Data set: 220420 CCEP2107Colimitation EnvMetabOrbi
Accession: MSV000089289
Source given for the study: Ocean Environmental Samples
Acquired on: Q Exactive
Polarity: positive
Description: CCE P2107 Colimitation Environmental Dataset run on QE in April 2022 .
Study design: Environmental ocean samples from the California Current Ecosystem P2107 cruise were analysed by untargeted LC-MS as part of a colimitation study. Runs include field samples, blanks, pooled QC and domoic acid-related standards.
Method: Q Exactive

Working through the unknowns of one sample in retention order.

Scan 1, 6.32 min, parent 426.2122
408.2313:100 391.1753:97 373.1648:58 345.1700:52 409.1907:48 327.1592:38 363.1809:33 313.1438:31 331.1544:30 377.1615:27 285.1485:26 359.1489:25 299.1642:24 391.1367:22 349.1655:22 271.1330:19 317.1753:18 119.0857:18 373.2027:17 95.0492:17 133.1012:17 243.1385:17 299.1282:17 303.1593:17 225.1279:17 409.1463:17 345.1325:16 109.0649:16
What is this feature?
Likely formula C21H28O8 ([M+NH4]+, ion C21H32NO8+).
Assigned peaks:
  m/z 95.0492 C6H7O+
  m/z 109.0649 C7H9O+
  m/z 119.0857 C9H11+
  m/z 133.1012 C10H13+
  m/z 225.1279 C16H17O+
  m/z 243.1385 C16H19O2+
  m/z 285.1485 C18H21O3+
  m/z 299.1282 C18H19O4+
  m/z 299.1642 C19H23O3+
  m/z 303.1593 C18H23O4+
  m/z 313.1438 C19H21O4+
  m/z 317.1753 C19H25O4+
  m/z 327.1592 C20H23O4+ (loss of CH9NO4)
  m/z 331.1544 C19H23O5+ (loss of C2H9NO3)
  m/z 345.1325 C19H21O6+ (loss of C2H11NO2)
  m/z 345.1700 C20H25O5+ (loss of CH7NO3)
  m/z 349.1655 C19H25O6+ (loss of C2H7NO2)
  m/z 359.1489 C20H23O6+ (loss of CH9NO2)
  m/z 363.1809 C20H27O6+ (loss of CH5NO2)
  m/z 373.1648 C21H25O6+ (loss of 2 H2O + NH3)
  m/z 391.1753 C21H27O7+ (loss of H2O + NH3)

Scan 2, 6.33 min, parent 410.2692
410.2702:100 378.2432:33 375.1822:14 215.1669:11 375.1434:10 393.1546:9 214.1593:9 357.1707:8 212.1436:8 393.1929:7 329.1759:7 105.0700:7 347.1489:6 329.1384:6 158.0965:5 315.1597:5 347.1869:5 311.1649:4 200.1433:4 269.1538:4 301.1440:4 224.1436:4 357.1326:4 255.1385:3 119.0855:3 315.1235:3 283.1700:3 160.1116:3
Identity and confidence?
Tentatively COC(=O)C=C1CCC2C3CC=C4C=C(N5CCCC5)CCC4(C)C3C(=O)CC12C or a related isomer (C26H35NO3, [M+H]+).
Structure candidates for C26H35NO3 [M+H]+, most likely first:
  COC(=O)C=C1CCC2C3CC=C4C=C(N5CCCC5)CCC4(C)C3C(=O)CC12C (0.16)
  none of these (0.84)
Assigned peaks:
  m/z 105.0700 C8H9+
  m/z 119.0855 C9H11+
  m/z 158.0965 C11H12N+
  m/z 160.1116 C11H14N+
  m/z 200.1433 C14H18N+
  m/z 212.1436 C15H18N+
  m/z 214.1593 C15H20N+
  m/z 215.1669 C15H21N+•
  m/z 224.1436 C16H18N+
  m/z 255.1385 C17H19O2+
  m/z 269.1538 C18H21O2+
  m/z 283.1700 C19H23O2+
  m/z 311.1649 C20H23O3+ (loss of C6H13N)
  m/z 378.2432 C25H32NO2+ (loss of CH4O)
  m/z 410.2702 precursor

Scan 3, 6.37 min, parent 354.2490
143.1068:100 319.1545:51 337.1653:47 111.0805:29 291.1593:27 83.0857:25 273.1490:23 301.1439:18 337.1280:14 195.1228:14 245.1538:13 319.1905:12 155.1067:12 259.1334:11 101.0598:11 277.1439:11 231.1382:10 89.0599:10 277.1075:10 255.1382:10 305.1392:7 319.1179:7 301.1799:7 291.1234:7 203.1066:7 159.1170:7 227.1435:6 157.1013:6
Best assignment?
Likely formula C16H32O7 ([M+NH4]+, ion C16H36NO7+). Much of the strong signal is not assigned to this ion.

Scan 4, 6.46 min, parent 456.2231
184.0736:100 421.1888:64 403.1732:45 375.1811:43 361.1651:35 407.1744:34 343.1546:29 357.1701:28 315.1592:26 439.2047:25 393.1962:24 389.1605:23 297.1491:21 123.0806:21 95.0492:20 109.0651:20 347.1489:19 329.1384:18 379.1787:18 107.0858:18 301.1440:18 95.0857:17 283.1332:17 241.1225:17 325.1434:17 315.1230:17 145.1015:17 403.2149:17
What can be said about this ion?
Small ions: 145.1015 C11H13+, 123.0806 C8H11O+, 109.0651 C7H9O+, 107.0858 C8H11+, 95.0857 C7H11+, 95.0492 C6H7O+. No formula scored well. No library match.

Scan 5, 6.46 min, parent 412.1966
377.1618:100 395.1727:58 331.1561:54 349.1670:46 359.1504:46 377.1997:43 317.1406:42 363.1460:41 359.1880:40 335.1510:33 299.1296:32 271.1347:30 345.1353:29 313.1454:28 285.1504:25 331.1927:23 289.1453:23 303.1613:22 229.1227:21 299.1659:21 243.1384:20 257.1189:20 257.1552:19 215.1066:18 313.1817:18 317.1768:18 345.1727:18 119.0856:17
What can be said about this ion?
Composition C20H30NO8+; not identified further. A better scan would help confirm this.

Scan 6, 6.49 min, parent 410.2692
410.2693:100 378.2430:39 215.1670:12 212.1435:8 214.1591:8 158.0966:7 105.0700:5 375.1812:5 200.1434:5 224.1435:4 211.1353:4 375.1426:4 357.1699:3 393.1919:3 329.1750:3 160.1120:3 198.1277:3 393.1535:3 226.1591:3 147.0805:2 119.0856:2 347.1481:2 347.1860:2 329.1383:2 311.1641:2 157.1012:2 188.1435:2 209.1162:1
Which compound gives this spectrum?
Tentatively COC(=O)C=C1CCC2C3CC=C4C=C(N5CCCC5)CCC4(C)C3C(=O)CC12C or a related isomer (C26H35NO3, [M+H]+).
Structure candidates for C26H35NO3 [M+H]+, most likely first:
  COC(=O)C=C1CCC2C3CC=C4C=C(N5CCCC5)CCC4(C)C3C(=O)CC12C (0.16)
  none of these (0.84)
Assigned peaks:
  m/z 105.0700 C8H9+
  m/z 119.0856 C9H11+
  m/z 147.0805 C10H11O+
  m/z 157.1012 C12H13+
  m/z 158.0966 C11H12N+
  m/z 160.1120 C11H14N+
  m/z 188.1435 C13H18N+
  m/z 198.1277 C14H16N+
  m/z 200.1434 C14H18N+
  m/z 212.1435 C15H18N+
  m/z 214.1591 C15H20N+
  m/z 215.1670 C15H21N+•
  m/z 224.1435 C16H18N+
  m/z 226.1591 C16H20N+
  m/z 311.1641 C20H23O3+ (loss of C6H13N)
  m/z 378.2430 C25H32NO2+ (loss of CH4O)
  m/z 410.2693 precursor

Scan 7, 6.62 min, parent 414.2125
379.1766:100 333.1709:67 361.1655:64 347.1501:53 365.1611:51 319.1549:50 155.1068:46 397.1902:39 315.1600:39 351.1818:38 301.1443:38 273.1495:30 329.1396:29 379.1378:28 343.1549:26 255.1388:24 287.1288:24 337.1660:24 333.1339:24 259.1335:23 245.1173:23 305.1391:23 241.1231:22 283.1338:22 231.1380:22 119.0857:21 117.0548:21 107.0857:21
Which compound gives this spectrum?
Likely formula C20H28O8 ([M+NH4]+, ion C20H32NO8+).
Assigned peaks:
  m/z 107.0857 C8H11+
  m/z 117.0548 C5H9O3+
  m/z 119.0857 C9H11+
  m/z 155.1068 C9H15O2+
  m/z 231.1380 C15H19O2+
  m/z 255.1388 C17H19O2+
  m/z 273.1495 C17H21O3+
  m/z 283.1338 C18H19O3+
  m/z 287.1288 C17H19O4+
  m/z 301.1443 C18H21O4+
  m/z 305.1391 C17H21O5+
  m/z 315.1600 C19H23O4+ (loss of CH9NO4)
  m/z 319.1549 C18H23O5+ (loss of C2H9NO3)
  m/z 333.1339 C18H21O6+ (loss of C2H11NO2)
  m/z 333.1709 C19H25O5+ (loss of CH7NO3)
  m/z 343.1549 C20H23O5+ (loss of H9NO3)
  m/z 347.1501 C19H23O6+ (loss of CH9NO2)
  m/z 361.1655 C20H25O6+ (loss of 2 H2O + NH3)

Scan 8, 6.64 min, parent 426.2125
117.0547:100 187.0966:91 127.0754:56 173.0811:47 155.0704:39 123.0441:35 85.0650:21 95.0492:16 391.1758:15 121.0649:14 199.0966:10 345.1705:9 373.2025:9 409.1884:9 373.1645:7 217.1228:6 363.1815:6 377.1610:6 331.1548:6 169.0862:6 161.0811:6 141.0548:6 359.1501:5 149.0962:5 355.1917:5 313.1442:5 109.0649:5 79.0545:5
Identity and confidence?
Likely formula C21H28O8 ([M+NH4]+, ion C21H32NO8+). A better scan would help confirm this.
Assigned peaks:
  m/z 79.0545 C6H7+
  m/z 85.0650 C5H9O+
  m/z 95.0492 C6H7O+
  m/z 109.0649 C7H9O+
  m/z 117.0547 C5H9O3+
  m/z 121.0649 C8H9O+
  m/z 123.0441 C7H7O2+
  m/z 127.0754 C7H11O2+
  m/z 141.0548 C7H9O3+
  m/z 149.0962 C10H13O+
  m/z 155.0704 C8H11O3+
  m/z 161.0811 C7H13O4+
  m/z 169.0862 C9H13O3+
  m/z 173.0811 C8H13O4+
  m/z 187.0966 C9H15O4+
  m/z 199.0966 C10H15O4+
  m/z 217.1228 C14H17O2+
  m/z 313.1442 C19H21O4+
  m/z 331.1548 C19H23O5+ (loss of C2H9NO3)
  m/z 345.1705 C20H25O5+ (loss of CH7NO3)
  m/z 359.1501 C20H23O6+ (loss of CH9NO2)
  m/z 363.1815 C20H27O6+ (loss of CH5NO2)
  m/z 373.1645 C21H25O6+ (loss of 2 H2O + NH3)
  m/z 391.1758 C21H27O7+ (loss of H2O + NH3)

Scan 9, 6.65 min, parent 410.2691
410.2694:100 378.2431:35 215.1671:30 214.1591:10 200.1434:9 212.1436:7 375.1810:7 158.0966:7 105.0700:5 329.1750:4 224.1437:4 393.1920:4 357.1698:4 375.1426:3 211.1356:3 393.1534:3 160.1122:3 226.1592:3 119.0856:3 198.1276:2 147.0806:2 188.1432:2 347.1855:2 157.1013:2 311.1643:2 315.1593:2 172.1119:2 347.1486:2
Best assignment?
Tentatively COC(=O)C=C1CCC2C3CC=C4C=C(N5CCCC5)CCC4(C)C3C(=O)CC12C or a related isomer (C26H35NO3, [M+H]+).
Structure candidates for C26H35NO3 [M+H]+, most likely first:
  COC(=O)C=C1CCC2C3CC=C4C=C(N5CCCC5)CCC4(C)C3C(=O)CC12C (0.16)
  none of these (0.84)
Assigned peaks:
  m/z 105.0700 C8H9+
  m/z 119.0856 C9H11+
  m/z 147.0806 C10H11O+
  m/z 157.1013 C12H13+
  m/z 158.0966 C11H12N+
  m/z 160.1122 C11H14N+
  m/z 172.1119 C12H14N+
  m/z 188.1432 C13H18N+
  m/z 198.1276 C14H16N+
  m/z 200.1434 C14H18N+
  m/z 212.1436 C15H18N+
  m/z 214.1591 C15H20N+
  m/z 215.1671 C15H21N+•
  m/z 224.1437 C16H18N+
  m/z 226.1592 C16H20N+
  m/z 311.1643 C20H23O3+ (loss of C6H13N)
  m/z 378.2431 C25H32NO2+ (loss of CH4O)
  m/z 410.2694 precursor

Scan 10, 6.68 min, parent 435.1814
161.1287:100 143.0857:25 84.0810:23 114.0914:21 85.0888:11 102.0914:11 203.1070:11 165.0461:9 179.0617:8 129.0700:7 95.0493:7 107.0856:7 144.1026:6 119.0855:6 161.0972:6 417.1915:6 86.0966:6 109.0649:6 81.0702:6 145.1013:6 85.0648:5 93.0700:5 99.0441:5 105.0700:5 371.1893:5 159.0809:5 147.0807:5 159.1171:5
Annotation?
Small ions: 161.1287 C7H17N2O2+, 145.1013 C11H13+, 143.0857 C11H11+, 129.0700 C10H9+, 119.0855 C9H11+, 114.0914 C6H12NO+, 109.0649 C7H9O+, 107.0856 C8H11+, 102.0914 C5H12NO+, 95.0493 C6H7O+, 93.0700 C7H9+, 86.0966 C5H12N+, 85.0648 C5H9O+, 84.0810 C5H10N+, 81.0702 C6H9+. No formula scored well. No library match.

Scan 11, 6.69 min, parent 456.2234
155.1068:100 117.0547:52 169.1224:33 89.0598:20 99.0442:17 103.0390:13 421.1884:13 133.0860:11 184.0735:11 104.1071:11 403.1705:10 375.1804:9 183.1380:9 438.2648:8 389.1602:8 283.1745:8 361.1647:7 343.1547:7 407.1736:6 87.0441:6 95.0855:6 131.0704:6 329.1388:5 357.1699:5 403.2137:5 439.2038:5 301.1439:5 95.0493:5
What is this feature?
Likely formula C22H30O9 ([M+NH4]+, ion C22H34NO9+).
Assigned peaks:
  m/z 87.0441 C4H7O2+
  m/z 89.0598 C4H9O2+
  m/z 95.0493 C6H7O+
  m/z 95.0855 C7H11+
  m/z 99.0442 C5H7O2+
  m/z 103.0390 C4H7O3+
  m/z 117.0547 C5H9O3+
  m/z 131.0704 C6H11O3+
  m/z 133.0860 C6H13O3+
  m/z 155.1068 C9H15O2+
  m/z 169.1224 C10H17O2+
  m/z 183.1380 C11H19O2+
  m/z 184.0735 C9H12O4+•
  m/z 283.1745 C12H27O7+
  m/z 329.1388 C19H21O5+
  m/z 343.1547 C20H23O5+
  m/z 357.1699 C21H25O5+ (loss of CH9NO4)
  m/z 361.1647 C20H25O6+ (loss of C2H9NO3)
  m/z 375.1804 C21H27O6+ (loss of CH7NO3)
  m/z 389.1602 C21H25O7+ (loss of CH9NO2)

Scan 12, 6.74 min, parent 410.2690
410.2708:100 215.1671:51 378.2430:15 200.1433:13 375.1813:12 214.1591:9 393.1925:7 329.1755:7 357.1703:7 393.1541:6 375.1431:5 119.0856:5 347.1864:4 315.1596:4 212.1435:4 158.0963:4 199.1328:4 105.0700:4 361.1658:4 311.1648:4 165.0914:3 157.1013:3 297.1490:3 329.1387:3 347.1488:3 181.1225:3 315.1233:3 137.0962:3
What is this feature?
Tentatively COC(=O)C=C1CCC2C3CC=C4C=C(N5CCCC5)CCC4(C)C3C(=O)CC12C or a related isomer (C26H35NO3, [M+H]+).
Structure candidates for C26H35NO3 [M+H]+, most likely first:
  COC(=O)C=C1CCC2C3CC=C4C=C(N5CCCC5)CCC4(C)C3C(=O)CC12C (0.16)
  none of these (0.84)
Assigned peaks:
  m/z 105.0700 C8H9+
  m/z 119.0856 C9H11+
  m/z 137.0962 C9H13O+
  m/z 157.1013 C12H13+
  m/z 158.0963 C11H12N+
  m/z 165.0914 C10H13O2+
  m/z 181.1225 C11H17O2+
  m/z 199.1328 C11H19O3+
  m/z 200.1433 C14H18N+
  m/z 212.1435 C15H18N+
  m/z 214.1591 C15H20N+
  m/z 215.1671 C15H21N+•
  m/z 297.1490 C19H21O3+
  m/z 311.1648 C20H23O3+ (loss of C6H13N)
  m/z 378.2430 C25H32NO2+ (loss of CH4O)
  m/z 410.2708 precursor

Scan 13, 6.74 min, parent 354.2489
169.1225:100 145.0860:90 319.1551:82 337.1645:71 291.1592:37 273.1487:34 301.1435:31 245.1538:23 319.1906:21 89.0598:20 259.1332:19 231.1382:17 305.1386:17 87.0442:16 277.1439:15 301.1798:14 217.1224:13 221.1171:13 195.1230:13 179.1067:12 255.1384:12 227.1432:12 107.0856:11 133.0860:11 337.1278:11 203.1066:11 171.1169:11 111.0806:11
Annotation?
Likely formula C16H32O7 ([M+NH4]+, ion C16H36NO7+). Much of the strong signal is not assigned to this ion.

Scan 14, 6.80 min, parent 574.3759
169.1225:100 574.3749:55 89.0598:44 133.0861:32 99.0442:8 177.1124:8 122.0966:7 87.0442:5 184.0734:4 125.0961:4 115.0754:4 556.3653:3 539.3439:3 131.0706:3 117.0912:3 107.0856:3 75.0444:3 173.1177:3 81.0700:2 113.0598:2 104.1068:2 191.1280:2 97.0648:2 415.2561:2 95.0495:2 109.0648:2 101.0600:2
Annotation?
Tentative composition C33H52NO7+. A better scan would help confirm this.
Assigned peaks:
  m/z 87.0442 C4H7O2+
  m/z 99.0442 C5H7O2+
  m/z 122.0966 C8H12N+
  m/z 125.0961 C8H13O+
  m/z 169.1225 C10H17O2+
  m/z 574.3749 precursor

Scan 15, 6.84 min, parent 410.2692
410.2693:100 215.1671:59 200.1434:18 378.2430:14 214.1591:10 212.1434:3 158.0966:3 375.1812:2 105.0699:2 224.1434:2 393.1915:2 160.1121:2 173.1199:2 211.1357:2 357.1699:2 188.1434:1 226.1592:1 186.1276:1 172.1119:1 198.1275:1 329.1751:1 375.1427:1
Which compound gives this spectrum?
Likely formula C26H35NO3 ([M+H]+, ion C26H36NO3+).
Structure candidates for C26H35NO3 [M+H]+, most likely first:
  COC(=O)C=C1CCC2C3CC=C4C=C(N5CCCC5)CCC4(C)C3C(=O)CC12C (0.16)
  none of these (0.84)
Assigned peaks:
  m/z 158.0966 C11H12N+
  m/z 200.1434 C14H18N+
  m/z 212.1434 C15H18N+
  m/z 214.1591 C15H20N+
  m/z 215.1671 C15H21N+•
  m/z 378.2430 C25H32NO2+ (loss of CH4O)
  m/z 410.2693 precursor
